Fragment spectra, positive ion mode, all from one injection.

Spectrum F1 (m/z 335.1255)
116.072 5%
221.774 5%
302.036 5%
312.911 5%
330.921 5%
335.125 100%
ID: Ion formula probably C19H20NaO4+. A better scan would help confirm this. RT = 2.5 min

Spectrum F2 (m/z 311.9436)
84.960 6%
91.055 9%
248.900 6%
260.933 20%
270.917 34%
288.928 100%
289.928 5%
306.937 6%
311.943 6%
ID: Likely inorganic or metal-containing ion. RT = 2.5 min

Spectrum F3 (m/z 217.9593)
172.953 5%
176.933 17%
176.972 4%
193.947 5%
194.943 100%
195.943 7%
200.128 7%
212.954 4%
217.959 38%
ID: Likely inorganic or metal-containing ion. RT = 2.5 min

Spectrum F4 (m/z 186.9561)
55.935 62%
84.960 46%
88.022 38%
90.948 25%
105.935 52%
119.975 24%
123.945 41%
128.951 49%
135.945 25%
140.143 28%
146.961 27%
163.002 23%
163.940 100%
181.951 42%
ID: Likely inorganic or metal-containing ion. RT = 2.6 min

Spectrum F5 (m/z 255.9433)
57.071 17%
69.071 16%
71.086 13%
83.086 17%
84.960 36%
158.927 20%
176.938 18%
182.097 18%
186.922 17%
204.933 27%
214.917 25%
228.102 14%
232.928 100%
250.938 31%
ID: No confident match or formula. RT = 2.6 min

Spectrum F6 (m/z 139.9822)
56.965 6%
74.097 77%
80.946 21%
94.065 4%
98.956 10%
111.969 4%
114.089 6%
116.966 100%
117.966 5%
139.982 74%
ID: Likely inorganic or metal-containing ion. A better scan would help confirm this. RT = 2.6 min

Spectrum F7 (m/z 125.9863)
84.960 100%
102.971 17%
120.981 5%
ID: Reads as calcium adduct ion (CaC3H4NO2+). RT = 2.6 min

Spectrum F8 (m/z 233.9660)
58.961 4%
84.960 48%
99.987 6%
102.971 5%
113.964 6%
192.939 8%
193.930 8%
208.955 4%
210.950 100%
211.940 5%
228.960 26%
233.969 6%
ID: Likely inorganic or metal-containing ion. RT = 2.6 min

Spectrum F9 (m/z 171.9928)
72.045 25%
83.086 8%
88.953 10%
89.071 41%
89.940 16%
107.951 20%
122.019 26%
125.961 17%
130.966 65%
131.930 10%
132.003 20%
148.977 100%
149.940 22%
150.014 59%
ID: Likely inorganic or metal-containing ion. RT = 2.6 min

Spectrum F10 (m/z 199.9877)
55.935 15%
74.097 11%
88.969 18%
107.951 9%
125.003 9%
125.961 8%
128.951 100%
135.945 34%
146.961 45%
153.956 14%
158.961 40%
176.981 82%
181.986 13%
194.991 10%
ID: Likely inorganic or metal-containing ion. RT = 2.6 min

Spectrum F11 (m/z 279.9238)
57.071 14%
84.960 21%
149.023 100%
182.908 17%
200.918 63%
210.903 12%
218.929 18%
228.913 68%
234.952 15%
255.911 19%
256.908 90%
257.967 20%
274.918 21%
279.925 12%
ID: Likely inorganic or metal-containing ion. RT = 2.6 min

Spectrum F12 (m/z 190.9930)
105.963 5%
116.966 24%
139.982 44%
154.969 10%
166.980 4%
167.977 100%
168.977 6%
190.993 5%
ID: Likely inorganic or metal-containing ion. RT = 2.6 min

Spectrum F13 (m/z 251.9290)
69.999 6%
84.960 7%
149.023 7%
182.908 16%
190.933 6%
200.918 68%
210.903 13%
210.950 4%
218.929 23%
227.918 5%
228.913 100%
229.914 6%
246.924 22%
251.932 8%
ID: Likely inorganic or metal-containing ion. RT = 2.7 min

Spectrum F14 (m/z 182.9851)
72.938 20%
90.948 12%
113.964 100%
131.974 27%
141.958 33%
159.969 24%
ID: Likely inorganic or metal-containing ion. RT = 2.7 min

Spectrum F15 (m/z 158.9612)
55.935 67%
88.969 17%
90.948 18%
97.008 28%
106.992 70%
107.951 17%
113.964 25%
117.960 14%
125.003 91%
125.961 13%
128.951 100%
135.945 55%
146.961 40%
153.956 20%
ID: Likely inorganic or metal-containing ion. RT = 2.7 min

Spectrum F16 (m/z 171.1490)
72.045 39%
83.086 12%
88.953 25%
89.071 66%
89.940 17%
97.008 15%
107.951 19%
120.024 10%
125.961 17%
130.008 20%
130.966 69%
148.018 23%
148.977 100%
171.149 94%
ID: Ion formula probably C9H19N2O+. Much of the strong signal is not assigned to this ion. RT = 2.7 min

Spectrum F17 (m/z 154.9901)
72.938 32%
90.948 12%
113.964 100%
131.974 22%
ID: Likely inorganic or metal-containing ion. RT = 2.7 min

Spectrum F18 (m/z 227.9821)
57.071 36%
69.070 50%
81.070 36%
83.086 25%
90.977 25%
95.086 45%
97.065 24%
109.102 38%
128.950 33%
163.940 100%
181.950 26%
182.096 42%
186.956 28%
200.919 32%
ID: Reads as iron adduct ion (FeC6H8N2O4+). A better scan would help confirm this. RT = 2.7 min

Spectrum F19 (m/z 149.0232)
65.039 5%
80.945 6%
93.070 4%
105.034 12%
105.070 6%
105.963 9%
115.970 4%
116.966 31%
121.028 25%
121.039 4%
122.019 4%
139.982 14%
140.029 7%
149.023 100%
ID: Composition C8H5O3+; not identified further. RT = 2.7 min

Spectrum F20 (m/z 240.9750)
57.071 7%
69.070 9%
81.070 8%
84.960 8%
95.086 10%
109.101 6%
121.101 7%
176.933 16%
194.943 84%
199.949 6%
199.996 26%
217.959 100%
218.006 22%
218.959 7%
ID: Not annotated. RT = 2.8 min

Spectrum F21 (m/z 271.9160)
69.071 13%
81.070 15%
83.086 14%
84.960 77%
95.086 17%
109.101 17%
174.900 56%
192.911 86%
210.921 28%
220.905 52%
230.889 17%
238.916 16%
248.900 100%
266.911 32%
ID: Likely inorganic or metal-containing ion. RT = 2.8 min

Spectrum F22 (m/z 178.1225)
58.066 19% (C3H8N+)
84.960 5%
88.022 4%
91.055 8% (C7H7+ (C4H9NO lost))
118.086 2%
119.049 42% (C8H7O+ (C3H9N lost))
120.053 2%
139.982 2%
155.029 2%
155.975 7%
167.977 4%
172.952 3%
178.122 100% (precursor)
ID: Likely formula C11H15NO ([M+H]+, ion C11H16NO+). A better scan would help confirm this. RT = 2.8 min

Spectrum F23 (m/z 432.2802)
87.044 5% (C4H7O2+)
89.060 100% (C4H9O2+)
98.985 6%
133.086 72% (C6H13O3+)
177.112 19% (C8H17O4+)
415.253 18% (C18H39O10+ (NH3 lost))
ID: [M+NH4]+ of C18H38O10, probably Nonaethylene glycol, OCCOCCOCCOCCOCCOCCOCCOCCOCCO. Class: Organooxygen compounds. RT = 2.8 min.
Candidates for C18H38O10 [M+NH4]+, with the chance of each: Nonaethylene glycol, OCCOCCOCCOCCOCCOCCOCCOCCOCCO: 0.88; other: 0.12

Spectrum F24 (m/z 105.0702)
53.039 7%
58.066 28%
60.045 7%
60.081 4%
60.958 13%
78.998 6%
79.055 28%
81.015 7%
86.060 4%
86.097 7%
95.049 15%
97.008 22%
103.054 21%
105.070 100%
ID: Fragments with one fitting formula: 103.054 C8H7+, 79.055 C6H7+, 53.039 C4H5+. RT = 2.8 min

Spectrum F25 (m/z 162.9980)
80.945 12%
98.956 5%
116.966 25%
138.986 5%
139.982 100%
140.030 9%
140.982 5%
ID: Likely inorganic or metal-containing ion. RT = 2.9 min

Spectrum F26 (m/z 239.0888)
57.070 10% (C4H9+)
81.070 13% (C6H9+)
84.960 11%
89.060 53% (C4H9O2+)
95.086 14% (C7H11+)
133.086 23% (C6H13O3+)
192.948 12%
198.001 17%
215.058 9%
215.963 15%
216.011 21%
216.054 11%
216.964 10%
239.088 100% (precursor)
ID: Likely formula C10H16O5 ([M+Na]+, ion C10H16NaO5+). A better scan would help confirm this. RT = 2.9 min

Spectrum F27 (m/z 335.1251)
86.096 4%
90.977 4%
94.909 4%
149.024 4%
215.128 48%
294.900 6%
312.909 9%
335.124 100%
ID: Fragments with one fitting formula: 86.096 C5H12N+. Ranked ion formulas (unconfirmed): C14H24O7P+ (score 0.21, explains 44%). RT = 2.9 min

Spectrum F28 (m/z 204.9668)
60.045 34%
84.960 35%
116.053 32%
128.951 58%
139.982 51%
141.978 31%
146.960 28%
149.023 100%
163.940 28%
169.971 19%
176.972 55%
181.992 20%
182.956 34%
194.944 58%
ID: Neutral losses: CO to 176.972. RT = 2.9 min

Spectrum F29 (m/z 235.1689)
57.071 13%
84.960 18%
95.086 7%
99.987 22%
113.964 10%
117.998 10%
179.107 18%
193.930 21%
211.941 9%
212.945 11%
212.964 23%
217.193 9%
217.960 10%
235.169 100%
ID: Likely formula C15H22O2 ([M+H]+, ion C15H23O2+). RT = 2.9 min

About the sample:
Acquired on: Q Exactive
Study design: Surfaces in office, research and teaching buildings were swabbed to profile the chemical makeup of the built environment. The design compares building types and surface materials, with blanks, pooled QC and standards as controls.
Run type: standard
Method: C18 positive ESI Q Exactive Plus
Study: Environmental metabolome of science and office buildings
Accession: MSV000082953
